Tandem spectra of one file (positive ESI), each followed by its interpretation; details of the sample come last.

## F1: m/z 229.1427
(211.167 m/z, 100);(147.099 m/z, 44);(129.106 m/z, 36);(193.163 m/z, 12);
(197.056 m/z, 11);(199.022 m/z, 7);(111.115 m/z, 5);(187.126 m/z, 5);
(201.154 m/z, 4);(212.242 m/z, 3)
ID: Tentative composition C12H21O4+. A better scan would help confirm this. Some main peaks are unassigned, so the spectrum may be mixed. Retention time: 14.3 min.

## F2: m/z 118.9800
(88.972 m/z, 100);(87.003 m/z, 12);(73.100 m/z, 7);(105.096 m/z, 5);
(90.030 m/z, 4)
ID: Likely inorganic or metal-containing ion. A better scan would help confirm this. (p = 0.78). Retention time: 14.3 min.

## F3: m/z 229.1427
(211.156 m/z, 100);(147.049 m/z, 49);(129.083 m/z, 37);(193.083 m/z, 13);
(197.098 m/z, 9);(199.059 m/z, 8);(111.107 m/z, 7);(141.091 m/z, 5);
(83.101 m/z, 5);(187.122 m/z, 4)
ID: Tentative composition C12H21O4+. A better scan would help confirm this. Some main peaks are unassigned, so the spectrum may be mixed. Retention time: 14.4 min.

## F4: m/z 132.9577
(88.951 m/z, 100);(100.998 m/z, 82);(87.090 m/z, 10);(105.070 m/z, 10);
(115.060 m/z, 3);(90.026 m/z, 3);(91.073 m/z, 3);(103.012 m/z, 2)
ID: Likely inorganic or metal-containing ion. A better scan would help confirm this. (p = 0.72). Retention time: 14.4 min.

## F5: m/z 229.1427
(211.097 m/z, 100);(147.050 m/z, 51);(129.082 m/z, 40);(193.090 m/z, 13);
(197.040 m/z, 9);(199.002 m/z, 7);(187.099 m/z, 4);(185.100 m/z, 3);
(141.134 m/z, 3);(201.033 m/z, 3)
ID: Tentative composition C12H21O4+. A better scan would help confirm this. Some main peaks are unassigned, so the spectrum may be mixed. Retention time: 14.4 min.

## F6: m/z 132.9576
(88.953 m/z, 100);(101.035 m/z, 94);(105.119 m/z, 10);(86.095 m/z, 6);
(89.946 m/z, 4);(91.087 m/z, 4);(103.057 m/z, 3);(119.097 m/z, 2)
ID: Likely inorganic or metal-containing ion. A better scan would help confirm this. (p = 0.77). Retention time: 14.4 min.

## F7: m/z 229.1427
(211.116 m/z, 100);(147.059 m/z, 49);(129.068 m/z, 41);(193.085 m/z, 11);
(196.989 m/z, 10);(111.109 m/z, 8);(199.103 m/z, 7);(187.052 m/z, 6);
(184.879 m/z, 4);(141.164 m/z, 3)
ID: Composition C12H21O4+; not identified further. A better scan would help confirm this. Some main peaks are unassigned, so the spectrum may be mixed. Retention time: 14.4 min.

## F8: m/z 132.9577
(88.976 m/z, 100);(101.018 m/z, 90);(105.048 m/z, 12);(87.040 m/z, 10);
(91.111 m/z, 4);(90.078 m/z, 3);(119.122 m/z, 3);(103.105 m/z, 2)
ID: Likely inorganic or metal-containing ion. A better scan would help confirm this. (p = 0.72). Retention time: 14.4 min.

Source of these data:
Organism: Homo sapiens
Mass spectrometer: LTQ Orbitrap Velos (Thermo Scientific)
Preparation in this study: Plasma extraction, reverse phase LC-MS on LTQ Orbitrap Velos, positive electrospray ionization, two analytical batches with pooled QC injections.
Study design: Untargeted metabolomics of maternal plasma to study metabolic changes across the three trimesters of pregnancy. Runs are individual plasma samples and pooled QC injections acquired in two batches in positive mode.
This injection: material: maternal plasma
Study: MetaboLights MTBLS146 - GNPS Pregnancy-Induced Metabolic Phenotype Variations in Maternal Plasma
Tags: Homo sapiens
Repository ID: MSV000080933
